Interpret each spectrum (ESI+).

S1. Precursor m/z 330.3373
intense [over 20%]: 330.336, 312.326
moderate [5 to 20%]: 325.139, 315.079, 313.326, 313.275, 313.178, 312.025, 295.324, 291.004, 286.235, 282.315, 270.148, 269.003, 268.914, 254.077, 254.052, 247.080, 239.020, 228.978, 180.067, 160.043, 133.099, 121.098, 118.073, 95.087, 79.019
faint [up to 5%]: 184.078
Tentative composition C20H44NO2+. Retention time: 4.9 min.

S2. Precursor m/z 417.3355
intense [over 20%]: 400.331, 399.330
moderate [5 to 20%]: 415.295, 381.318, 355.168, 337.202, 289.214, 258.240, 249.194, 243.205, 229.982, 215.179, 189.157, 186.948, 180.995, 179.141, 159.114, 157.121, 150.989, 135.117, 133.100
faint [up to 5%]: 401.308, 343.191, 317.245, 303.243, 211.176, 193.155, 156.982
Composition C27H45O3+; not identified further. Retention time: 5.0 min.

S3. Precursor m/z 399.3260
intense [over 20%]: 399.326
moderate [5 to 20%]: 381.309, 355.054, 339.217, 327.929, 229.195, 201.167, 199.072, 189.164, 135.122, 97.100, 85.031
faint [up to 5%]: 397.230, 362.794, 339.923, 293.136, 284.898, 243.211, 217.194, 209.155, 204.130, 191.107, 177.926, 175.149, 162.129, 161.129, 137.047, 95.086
Tentative composition C27H43O2+. Retention time: 5.0 min.

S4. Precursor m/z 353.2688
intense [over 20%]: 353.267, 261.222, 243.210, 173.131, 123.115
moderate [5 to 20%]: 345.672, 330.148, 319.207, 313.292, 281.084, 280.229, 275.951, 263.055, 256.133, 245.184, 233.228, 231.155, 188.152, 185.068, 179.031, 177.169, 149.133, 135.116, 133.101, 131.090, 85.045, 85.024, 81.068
Composition C21H37O4+; not identified further. Retention time: 5.5 min.

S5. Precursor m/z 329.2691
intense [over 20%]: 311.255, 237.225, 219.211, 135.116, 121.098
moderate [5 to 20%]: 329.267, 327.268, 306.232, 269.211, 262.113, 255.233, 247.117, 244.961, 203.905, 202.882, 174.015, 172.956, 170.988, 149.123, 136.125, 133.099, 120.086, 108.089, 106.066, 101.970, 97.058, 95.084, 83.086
Composition C19H37O4+; not identified further. Some main peaks are unassigned, so the spectrum may be mixed. Retention time: 5.8 min.

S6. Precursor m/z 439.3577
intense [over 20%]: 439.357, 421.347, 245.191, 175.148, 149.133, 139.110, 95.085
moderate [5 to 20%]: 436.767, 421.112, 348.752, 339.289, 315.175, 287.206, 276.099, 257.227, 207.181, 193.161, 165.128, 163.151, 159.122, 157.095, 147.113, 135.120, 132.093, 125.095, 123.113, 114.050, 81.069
Composition C30H47O2+; not identified further. Retention time: 5.9 min.

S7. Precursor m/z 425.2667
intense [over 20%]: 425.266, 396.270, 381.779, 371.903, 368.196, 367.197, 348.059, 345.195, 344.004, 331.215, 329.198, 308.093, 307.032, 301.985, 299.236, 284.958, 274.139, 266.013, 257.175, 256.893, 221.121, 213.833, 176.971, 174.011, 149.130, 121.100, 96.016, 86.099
Tentative composition C25H38NaO4+. This ion alone may not settle the call. Some main peaks are unassigned, so the spectrum may be mixed. Retention time: 6.0 min.

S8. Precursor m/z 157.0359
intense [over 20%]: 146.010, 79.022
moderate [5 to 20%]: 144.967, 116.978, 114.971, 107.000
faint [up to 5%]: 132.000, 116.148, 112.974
Tentative composition C4H13O2S2+. Confidence 0.89. Retention time: 6.0 min.
Peak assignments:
79.022 C2H7OS+ loss of C2H6OS

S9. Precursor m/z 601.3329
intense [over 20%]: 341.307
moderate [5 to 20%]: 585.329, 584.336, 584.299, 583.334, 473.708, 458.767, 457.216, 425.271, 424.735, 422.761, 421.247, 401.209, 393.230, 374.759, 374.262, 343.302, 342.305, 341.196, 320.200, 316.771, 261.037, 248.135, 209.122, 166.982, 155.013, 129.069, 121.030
Likely the lipid LPI 18:0 (C27H53O12P, [M+H]+). Confidence 0.74. Retention time: 6.1 min.
Peak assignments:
129.069 C10H9+
166.982 C3H3O8+
261.037 C6H14O9P+
341.307 C21H41O3+

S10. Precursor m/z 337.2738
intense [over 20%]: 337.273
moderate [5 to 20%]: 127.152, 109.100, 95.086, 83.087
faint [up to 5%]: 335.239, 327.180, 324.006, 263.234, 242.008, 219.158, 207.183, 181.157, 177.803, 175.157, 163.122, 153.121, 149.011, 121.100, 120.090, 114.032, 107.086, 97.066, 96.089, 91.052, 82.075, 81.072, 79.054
A weak lead: MG 18:2, C21H38O4, [M+H-H2O]+. Retention time: 6.1 min.

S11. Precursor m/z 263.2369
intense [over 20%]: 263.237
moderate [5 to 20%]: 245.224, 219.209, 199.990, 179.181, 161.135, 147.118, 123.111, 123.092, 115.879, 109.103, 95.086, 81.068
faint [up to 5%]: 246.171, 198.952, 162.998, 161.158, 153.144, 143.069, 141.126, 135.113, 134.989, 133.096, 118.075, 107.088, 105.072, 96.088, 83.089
Composition C18H31O+; not identified further. May be an in-source fragment. Retention time: 6.2 min.

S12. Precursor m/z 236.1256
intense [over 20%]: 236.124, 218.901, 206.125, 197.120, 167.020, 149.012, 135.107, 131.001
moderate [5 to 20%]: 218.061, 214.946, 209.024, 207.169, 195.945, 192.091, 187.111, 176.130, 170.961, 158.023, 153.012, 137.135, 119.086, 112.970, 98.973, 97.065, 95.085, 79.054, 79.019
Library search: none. No confident formula. By mass alone: 97.065 C6H9O+, 95.085 C7H11+, 79.054 C6H7+. Retention time: 6.3 min.

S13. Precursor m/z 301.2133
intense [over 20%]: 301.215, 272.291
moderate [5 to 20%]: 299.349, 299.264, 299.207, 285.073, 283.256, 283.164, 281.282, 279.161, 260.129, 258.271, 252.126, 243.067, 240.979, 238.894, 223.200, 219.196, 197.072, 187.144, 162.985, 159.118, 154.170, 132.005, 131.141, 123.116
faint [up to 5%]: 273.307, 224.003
Composition C18H30NaO2+; not identified further. This ion alone may not settle the call. Retention time: 6.4 min.

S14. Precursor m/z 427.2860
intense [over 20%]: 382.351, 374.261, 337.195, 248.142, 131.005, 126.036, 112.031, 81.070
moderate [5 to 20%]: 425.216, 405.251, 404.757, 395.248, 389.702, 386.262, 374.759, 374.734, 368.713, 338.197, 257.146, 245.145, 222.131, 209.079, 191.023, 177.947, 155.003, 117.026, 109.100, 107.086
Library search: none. No confident formula. By mass alone: 107.086 C8H11+, 81.070 C6H9+. Retention time: 6.5 min.

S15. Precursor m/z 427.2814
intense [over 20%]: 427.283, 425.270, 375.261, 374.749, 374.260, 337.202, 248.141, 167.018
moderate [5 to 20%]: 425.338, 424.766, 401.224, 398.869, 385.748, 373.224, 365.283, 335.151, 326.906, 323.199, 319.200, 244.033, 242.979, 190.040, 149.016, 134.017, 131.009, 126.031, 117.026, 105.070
Tentative composition C25H40NaO4+. This ion alone may not settle the call. Retention time: 6.5 min.

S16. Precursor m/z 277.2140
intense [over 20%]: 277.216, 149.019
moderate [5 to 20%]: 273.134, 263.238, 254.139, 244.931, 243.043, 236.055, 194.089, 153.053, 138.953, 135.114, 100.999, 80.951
Composition C16H30NaO2+; not identified further. This ion alone may not settle the call. Retention time: 6.7 min.

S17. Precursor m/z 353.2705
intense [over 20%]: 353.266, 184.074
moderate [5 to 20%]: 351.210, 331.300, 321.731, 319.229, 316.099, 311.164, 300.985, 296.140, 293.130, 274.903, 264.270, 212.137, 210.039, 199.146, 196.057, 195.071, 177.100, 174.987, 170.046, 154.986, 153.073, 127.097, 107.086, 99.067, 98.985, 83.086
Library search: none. No confident formula. By mass alone: 107.086 C8H11+, 83.086 C6H11+. Retention time: 6.8 min.

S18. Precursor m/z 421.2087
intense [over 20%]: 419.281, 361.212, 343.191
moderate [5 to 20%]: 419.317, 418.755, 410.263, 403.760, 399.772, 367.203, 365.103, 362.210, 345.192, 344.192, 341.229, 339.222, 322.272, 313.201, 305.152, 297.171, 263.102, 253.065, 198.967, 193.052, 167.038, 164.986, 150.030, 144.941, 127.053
Tentative composition C23H30N2NaO4+. Confidence 0.84. Retention time: 7.0 min.
Peak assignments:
263.102 C13H15N2O4+
305.152 C19H22NaO2+
339.222 C22H29NO2+•
343.191 C21H27O4+ loss of C2H3N2Na
362.210 C22H29NNaO2+ loss of CHNO2
367.203 C22H27N2O3+ loss of CH3NaO

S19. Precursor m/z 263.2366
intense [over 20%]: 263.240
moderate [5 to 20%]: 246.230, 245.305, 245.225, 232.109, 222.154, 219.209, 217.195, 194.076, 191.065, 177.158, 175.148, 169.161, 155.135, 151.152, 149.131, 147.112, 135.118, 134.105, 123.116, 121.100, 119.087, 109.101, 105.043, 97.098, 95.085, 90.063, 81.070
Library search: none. Candidate ion formulas, none certain: C18H31O+, score 0.86. Under C18H31O+: fragment formulas: 217.195 C16H25+, 175.148 C13H19+, 135.118 C10H15+, 123.116 C9H15+, 121.100 C9H13+, 119.087 C9H11+, 109.101 C8H13+, 95.085 C7H11+, 81.070 C6H9+. Mass differences fit C2H6O to 217.195. Retention time: 7.1 min.

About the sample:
Organism: Mus musculus
Instrument: maXis
Run details: health: autism spectrum disorder model
Project: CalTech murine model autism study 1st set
